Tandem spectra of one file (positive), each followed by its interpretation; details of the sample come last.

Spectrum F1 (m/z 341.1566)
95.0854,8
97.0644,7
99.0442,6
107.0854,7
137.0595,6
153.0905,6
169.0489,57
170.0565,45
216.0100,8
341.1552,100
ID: Low-mass fragments fit 107.0854 C8H11+, 99.0442 C5H7O2+, 95.0854 C7H11+. Ranked ion formulas (unconfirmed): C15H26NaO7+ (score 0.43, explains 76%). Retention time: 9.2 min.

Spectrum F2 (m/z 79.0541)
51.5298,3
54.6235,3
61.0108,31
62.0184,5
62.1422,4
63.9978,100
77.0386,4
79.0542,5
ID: The ion is C6H7+. May be an in-source fragment. Retention time: 9.4 min.

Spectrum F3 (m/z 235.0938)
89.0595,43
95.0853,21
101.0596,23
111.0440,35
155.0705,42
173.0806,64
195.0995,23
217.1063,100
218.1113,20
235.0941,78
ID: The ion is C11H16NaO4+. This ion alone may not settle the call. (p = 0.97). Retention time: 9.5 min.
Peak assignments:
  89.0595 C4H9O2+
  95.0853 C7H11+
  101.0596 C5H9O2+
  111.0440 C6H7O2+
  155.0705 C8H11O3+
  173.0806 C8H13O4+
  235.0941 C11H16NaO4+ (precursor)

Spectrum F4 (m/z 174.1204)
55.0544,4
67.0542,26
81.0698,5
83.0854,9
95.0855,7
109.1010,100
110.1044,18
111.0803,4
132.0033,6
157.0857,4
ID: Unassigned. Retention time: 9.1 min.

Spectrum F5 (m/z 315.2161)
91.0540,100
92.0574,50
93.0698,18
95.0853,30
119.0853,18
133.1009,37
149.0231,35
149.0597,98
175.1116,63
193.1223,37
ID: Tentative composition C17H31O5+. (p = 0.60). Retention time: 9.2 min.
Peak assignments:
  91.0540 C7H7+
  93.0698 C7H9+
  95.0853 C7H11+
  119.0853 C9H11+
  133.1009 C10H13+
  149.0597 C9H9O2+

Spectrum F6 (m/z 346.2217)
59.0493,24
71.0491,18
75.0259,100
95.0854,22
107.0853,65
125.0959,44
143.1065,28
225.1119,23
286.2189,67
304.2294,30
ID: Low-mass fragments fit 143.1065 C8H15O2+, 125.0959 C8H13O+, 107.0853 C8H11+, 95.0854 C7H11+, 71.0491 C4H7O+, 59.0493 C3H7O+. Retention time: 9.3 min.

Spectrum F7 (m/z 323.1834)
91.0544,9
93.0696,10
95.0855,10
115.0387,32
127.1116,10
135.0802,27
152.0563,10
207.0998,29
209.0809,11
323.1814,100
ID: Low-mass fragments fit 135.0802 C9H11O+, 127.1116 C8H15O+, 115.0387 C5H7O3+, 95.0855 C7H11+, 93.0696 C7H9+, 91.0544 C7H7+. Retention time: 9.2 min.

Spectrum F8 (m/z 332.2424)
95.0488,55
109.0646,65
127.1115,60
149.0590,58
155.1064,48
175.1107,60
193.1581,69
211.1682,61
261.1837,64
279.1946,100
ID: Ion C17H34NO5+, likely [M+NH4]+ of C17H30O5; structure open. (p = 0.76). Retention time: 9.4 min.
Peak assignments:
  95.0488 C6H7O+
  109.0646 C7H9O+
  127.1115 C8H15O+
  149.0590 C9H9O2+
  155.1064 C9H15O2+
  175.1107 C12H15O+
  211.1682 C13H23O2+
  261.1837 C17H25O2+
  279.1946 C17H27O3+

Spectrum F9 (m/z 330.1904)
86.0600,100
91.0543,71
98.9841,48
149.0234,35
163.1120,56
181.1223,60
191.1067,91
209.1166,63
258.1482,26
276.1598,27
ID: Ion C16H28NO6+, likely [M+H]+ of C16H27NO6; structure open. Likely class: Carboxylic acids and derivatives. (p = 0.88). Retention time: 9.1 min.
Peak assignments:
  86.0600 C4H8NO+
  91.0543 C7H7+
  149.0234 C8H5O3+
  163.1120 C11H15O+
  181.1223 C11H17O2+
  209.1166 C12H17O3+
  258.1482 C16H20NO2+
  276.1598 C16H22NO3+

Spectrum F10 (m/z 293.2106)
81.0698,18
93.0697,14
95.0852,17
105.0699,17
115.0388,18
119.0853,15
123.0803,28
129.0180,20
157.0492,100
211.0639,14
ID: Low-mass fragments fit 123.0803 C8H11O+, 119.0853 C9H11+, 115.0388 C5H7O3+, 105.0699 C8H9+, 95.0852 C7H11+, 93.0697 C7H9+, 81.0698 C6H9+. Retention time: 9.3 min.

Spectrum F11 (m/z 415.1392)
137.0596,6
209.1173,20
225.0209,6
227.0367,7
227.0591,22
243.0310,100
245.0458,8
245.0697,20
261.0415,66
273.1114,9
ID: Ranked ion formulas (unconfirmed): C23H19N4O4+ (score 0.27, explains 100%). Retention time: 9.5 min.

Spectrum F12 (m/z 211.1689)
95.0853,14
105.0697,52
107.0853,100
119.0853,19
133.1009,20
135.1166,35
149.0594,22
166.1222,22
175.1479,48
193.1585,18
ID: Ion C13H23O2+, likely [M+H]+ of C13H22O2; structure open. (p = 0.88). Retention time: 9.3 min.
Peak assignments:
  95.0853 C7H11+
  105.0697 C8H9+
  107.0853 C8H11+
  133.1009 C10H13+
  135.1166 C10H15+
  175.1479 C13H19+
  193.1585 C13H21O+
Possible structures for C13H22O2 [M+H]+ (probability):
  CC(=O)CCC=C(C)CCC(=O)C(C)C (in silico): 9%
  C=C1CCC(O)C(C)(C)C1CCC(C)=O: 7%
  4-(4-hydroxy-2,6,6-trimethylcyclohexen-1-yl)butan-2-one, CC(=O)CCC1=C(C)CC(O)CC1(C)C: 4%
  something else: 80%

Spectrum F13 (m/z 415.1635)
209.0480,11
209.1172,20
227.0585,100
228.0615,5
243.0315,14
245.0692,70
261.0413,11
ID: Ranked ion formulas (unconfirmed): C17H27N4O6S+ (score 0.11, explains 95%). Retention time: 9.4 min.

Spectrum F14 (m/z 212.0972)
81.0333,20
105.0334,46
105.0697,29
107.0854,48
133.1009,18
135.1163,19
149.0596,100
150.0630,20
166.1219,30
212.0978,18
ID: Low-mass fragments fit 135.1163 C10H15+, 133.1009 C10H13+. Retention time: 9.4 min.

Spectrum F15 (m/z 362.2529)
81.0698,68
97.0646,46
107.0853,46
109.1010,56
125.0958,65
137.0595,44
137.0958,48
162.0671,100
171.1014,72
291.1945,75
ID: Tentative composition C18H36NO6+. (p = 0.58). Retention time: 9.4 min.
Peak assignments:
  81.0698 C6H9+
  97.0646 C6H9O+
  107.0853 C8H11+
  109.1010 C8H13+
  125.0958 C8H13O+
  137.0595 C8H9O2+
  137.0958 C9H13O+
  162.0671 C10H10O2+•
  171.1014 C9H15O3+
  291.1945 C18H27O3+
Possible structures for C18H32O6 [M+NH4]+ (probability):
  delta14-10-PhytoF, CCC(O)C=CC1OC(C(O)CCCCCCCC(=O)O)CC1O: 10%
  delta14-9-PhytoF, CCC(O)C=CC(O)C1CC(O)C(CCCCCCCC(=O)O)O1: 9%
  FA 18:2+4O, CCC(O)C1CC(O)C(C=CC(O)CCCCCCCC(=O)O)O1: 4%
  2,3-dinor-TXB1, CCCCCC(O)C=CC1OC(O)CC(O)C1CCCCC(=O)O: 3%
  something else: 74%

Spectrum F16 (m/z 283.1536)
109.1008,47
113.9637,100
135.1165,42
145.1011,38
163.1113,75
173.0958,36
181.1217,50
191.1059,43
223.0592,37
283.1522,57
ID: Tentative composition C15H23O5+. This ion alone may not settle the call. (p = 0.84). Retention time: 9.2 min.
Peak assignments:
  109.1008 C8H13+
  135.1165 C10H15+
  145.1011 C11H13+
  163.1113 C11H15O+
  173.0958 C12H13O+
  181.1217 C11H17O2+
  191.1059 C12H15O2+
  283.1522 C15H23O5+ (precursor)

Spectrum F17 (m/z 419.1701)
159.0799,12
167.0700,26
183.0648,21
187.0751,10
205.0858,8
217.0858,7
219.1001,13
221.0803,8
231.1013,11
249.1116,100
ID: Ion C22H27O8+, likely [M+H]+ of C22H26O8; structure open. (p = 0.78). Retention time: 9.3 min.
Peak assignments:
  159.0799 C11H11O+
  167.0700 C9H11O3+
  183.0648 C9H11O4+
  187.0751 C12H11O2+
  205.0858 C12H13O3+
  217.0858 C13H13O3+
  221.0803 C12H13O4+
  231.1013 C14H15O3+
  249.1116 C14H17O4+
Possible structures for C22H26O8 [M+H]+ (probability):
  syringaresinol, COc1cc(C2OCC3C(c4cc(OC)c(O)c(OC)c4)OCC23)cc(OC)c1O: 8%
  COc1cc2c(c(OC)c1O)C1c3c(cc(OC)c(O)c3OC)OCC(C2)C1CO: 6%
  something else: 86%

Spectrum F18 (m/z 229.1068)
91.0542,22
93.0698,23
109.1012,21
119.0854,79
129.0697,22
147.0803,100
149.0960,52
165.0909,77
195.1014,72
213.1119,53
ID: A weak lead: FA 11:3;O3, C11H16O5, [M+H]+. (p = 0.50). Retention time: 9.5 min.
Peak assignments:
  91.0542 C7H7+
  93.0698 C7H9+
  109.1012 C8H13+
  119.0854 C9H11+
  129.0697 C10H9+
  147.0803 C10H11O+
  149.0960 C10H13O+
  165.0909 C10H13O2+

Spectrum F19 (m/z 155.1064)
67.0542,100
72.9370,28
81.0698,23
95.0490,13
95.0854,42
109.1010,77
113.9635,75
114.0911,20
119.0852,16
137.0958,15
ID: Ion C9H15O2+, likely [M+H]+ of C9H14O2; structure open. (p = 0.89). Retention time: 9.3 min.
Peak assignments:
  67.0542 C5H7+
  81.0698 C6H9+
  95.0490 C6H7O+
  95.0854 C7H11+
  109.1010 C8H13+
  119.0852 C9H11+
  137.0958 C9H13O+
Possible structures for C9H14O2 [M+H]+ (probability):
  5-pent-1-enyloxolan-2-one, CCCC=CC1CCC(=O)O1: 7%
  something else: 93%

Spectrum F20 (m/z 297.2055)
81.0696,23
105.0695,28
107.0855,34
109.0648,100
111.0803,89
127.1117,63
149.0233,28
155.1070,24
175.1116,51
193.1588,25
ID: Tentative composition C17H29O4+. (p = 0.81). Retention time: 9.4 min.
Peak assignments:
  81.0696 C6H9+
  105.0695 C8H9+
  107.0855 C8H11+
  109.0648 C7H9O+
  111.0803 C7H11O+
  127.1117 C8H15O+
  155.1070 C9H15O2+
  193.1588 C13H21O+

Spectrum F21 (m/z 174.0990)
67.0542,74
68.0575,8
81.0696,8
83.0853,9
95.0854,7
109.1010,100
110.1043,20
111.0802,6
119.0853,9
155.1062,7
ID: Low-mass fragments fit 109.1010 C8H13+, 95.0854 C7H11+, 83.0853 C6H11+, 81.0696 C6H9+, 67.0542 C5H7+. Retention time: 9.4 min.

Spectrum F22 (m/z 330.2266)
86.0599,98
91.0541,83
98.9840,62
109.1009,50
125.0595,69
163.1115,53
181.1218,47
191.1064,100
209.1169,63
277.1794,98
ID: Low-mass fragments fit 125.0595 C7H9O2+, 109.1009 C8H13+, 91.0541 C7H7+, 86.0599 C4H8NO+. Ranked ion formulas (unconfirmed): C17H32NO5+ (score 0.16, explains 73%). Retention time: 9.2 min.

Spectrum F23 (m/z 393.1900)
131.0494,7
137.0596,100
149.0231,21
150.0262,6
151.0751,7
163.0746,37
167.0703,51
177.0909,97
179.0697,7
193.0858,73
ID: Ion C21H29O7+, likely [M+H]+ of C21H28O7; structure open. (p = 0.80). Retention time: 9.2 min.
Peak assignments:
  131.0494 C9H7O+
  137.0596 C8H9O2+
  149.0231 C8H5O3+
  151.0751 C9H11O2+
  163.0746 C10H11O2+
  167.0703 C9H11O3+
  177.0909 C11H13O2+
  179.0697 C10H11O3+
  193.0858 C11H13O3+

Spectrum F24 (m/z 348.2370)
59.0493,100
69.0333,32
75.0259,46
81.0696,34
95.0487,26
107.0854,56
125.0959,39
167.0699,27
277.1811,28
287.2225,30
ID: Tentative composition C17H34NO6+. (p = 0.60). Retention time: 9.1 min.
Peak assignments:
  59.0493 C3H7O+
  69.0333 C4H5O+
  81.0696 C6H9+
  95.0487 C6H7O+
  107.0854 C8H11+
  125.0959 C8H13O+
  167.0699 C9H11O3+
  287.2225 C16H31O4+

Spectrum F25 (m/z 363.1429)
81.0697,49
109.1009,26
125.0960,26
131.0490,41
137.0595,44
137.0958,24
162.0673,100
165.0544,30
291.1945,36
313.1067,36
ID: Tentative composition C19H23O7+. (p = 0.63). Retention time: 9.4 min.
Peak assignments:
  81.0697 C6H9+
  109.1009 C8H13+
  125.0960 C8H13O+
  131.0490 C9H7O+
  137.0595 C8H9O2+
  137.0958 C9H13O+
  162.0673 C10H10O2+•
  165.0544 C9H9O3+
  313.1067 C18H17O5+

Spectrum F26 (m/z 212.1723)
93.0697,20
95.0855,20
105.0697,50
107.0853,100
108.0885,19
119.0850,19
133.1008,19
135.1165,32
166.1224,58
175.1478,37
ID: Ion C13H23O2+, likely [M+H]+ of C13H22O2; structure open. What was isolated is the M+1 isotope of that ion. (p = 0.84). Retention time: 9.3 min.

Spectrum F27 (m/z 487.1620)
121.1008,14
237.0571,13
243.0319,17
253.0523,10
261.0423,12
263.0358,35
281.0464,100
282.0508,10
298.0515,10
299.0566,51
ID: Low-mass fragments fit 121.1008 C9H13+. Ranked ion formulas (unconfirmed): C22H31O10S+ (score 0.29, explains 93%). Retention time: 9.4 min.

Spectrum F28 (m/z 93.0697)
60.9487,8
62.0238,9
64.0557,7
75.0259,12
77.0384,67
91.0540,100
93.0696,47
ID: Tentative composition C7H9+. Retention time: 9.4 min.

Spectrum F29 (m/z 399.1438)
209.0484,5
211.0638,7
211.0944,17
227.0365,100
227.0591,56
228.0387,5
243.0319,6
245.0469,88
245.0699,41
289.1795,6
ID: No annotation. Retention time: 9.5 min.

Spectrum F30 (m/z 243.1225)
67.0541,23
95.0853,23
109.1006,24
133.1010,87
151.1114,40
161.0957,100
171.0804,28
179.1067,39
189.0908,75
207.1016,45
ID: A weak lead: FA 12:3;O3, C12H18O5, [M+H]+. (p = 0.54). Retention time: 9.1 min.
Peak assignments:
  67.0541 C5H7+
  95.0853 C7H11+
  109.1006 C8H13+
  133.1010 C10H13+
  151.1114 C10H15O+
  161.0957 C11H13O+
  171.0804 C12H11O+
  179.1067 C11H15O2+
  189.0908 C12H13O2+
  207.1016 C12H15O3+

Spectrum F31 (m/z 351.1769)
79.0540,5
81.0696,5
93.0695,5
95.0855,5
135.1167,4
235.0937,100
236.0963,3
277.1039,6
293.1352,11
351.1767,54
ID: Tentative composition C17H28NaO6+. The call may need more than this one scan. (p = 0.61). Retention time: 9.4 min.
Peak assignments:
  79.0540 C6H7+
  81.0696 C6H9+
  93.0695 C7H9+
  95.0855 C7H11+
  235.0937 C11H16NaO4+
  277.1039 C13H18NaO5+
  293.1352 C14H22NaO5+
  351.1767 C17H28NaO6+ (precursor)

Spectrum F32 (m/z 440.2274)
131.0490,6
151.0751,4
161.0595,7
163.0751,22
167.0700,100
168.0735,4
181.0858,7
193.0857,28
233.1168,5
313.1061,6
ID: Tentatively 5,5'-Dimethoxysecoisolariciresinol, COc1cc(CC(CO)C(CO)Cc2cc(OC)c(O)c(OC)c2)cc(OC)c1O (C22H30O8, [M+NH4]+). Likely class: Dibenzylbutane lignans. (p = 0.54). Retention time: 9.1 min.
Peak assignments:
  131.0490 C9H7O+
  151.0751 C9H11O2+
  161.0595 C10H9O2+
  163.0751 C10H11O2+
  167.0700 C9H11O3+
  181.0858 C10H13O3+
  193.0857 C11H13O3+
  233.1168 C14H17O3+
Possible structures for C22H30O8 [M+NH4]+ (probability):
  5,5'-Dimethoxysecoisolariciresinol, COc1cc(CC(CO)C(CO)Cc2cc(OC)c(O)c(OC)c2)cc(OC)c1O: 54%
  something else: 46%

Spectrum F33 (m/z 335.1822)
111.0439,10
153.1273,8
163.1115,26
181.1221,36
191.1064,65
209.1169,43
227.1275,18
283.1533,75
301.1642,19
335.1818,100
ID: Low-mass fragments fit 163.1115 C11H15O+, 153.1273 C10H17O+, 111.0439 C6H7O2+. Ranked ion formulas (unconfirmed): C17H28NaO5+ (score 0.09, explains 94%). Retention time: 9.2 min.

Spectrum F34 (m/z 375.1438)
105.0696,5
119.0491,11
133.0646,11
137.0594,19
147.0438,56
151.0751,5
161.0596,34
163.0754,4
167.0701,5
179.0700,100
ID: Ion C20H23O7+, likely [M+H]+ of C20H22O7; structure open. (p = 0.76). Retention time: 9.3 min.
Peak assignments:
  105.0696 C8H9+
  119.0491 C8H7O+
  133.0646 C9H9O+
  137.0594 C8H9O2+
  147.0438 C9H7O2+
  151.0751 C9H11O2+
  161.0596 C10H9O2+
  163.0754 C10H11O2+
  167.0701 C9H11O3+
  179.0700 C10H11O3+
Possible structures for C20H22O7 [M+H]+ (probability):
  Erythro-Guaiacylglycerol-beta-coniferyl aldehyde ether, COc1cc(C(O)C(CO)Oc2ccc(C=CC=O)cc2OC)ccc1O: 21%
  COc1cc(C(O)C(O)COc2ccc(C=CC=O)cc2OC)ccc1O: 12%
  something else: 67%

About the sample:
Organisms in the study include: Bacteria, Fungi
Mass spectrometer: Q Exactive Plus
Study design: Thirty wood species were naturally inoculated, wetted and held at high humidity to study how wood extractive chemistry relates to microbial growth. Wood shavings and surface swab extracts were profiled by reverse phase LC-MS/MS.
Sample metadata: method: reverse phase LC-MS/MS, Q Exactive Plus; extract: 50% methanol soak; material: wood shavings extract
Study: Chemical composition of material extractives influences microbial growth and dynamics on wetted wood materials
Keywords: metabolomics, built environment, wood
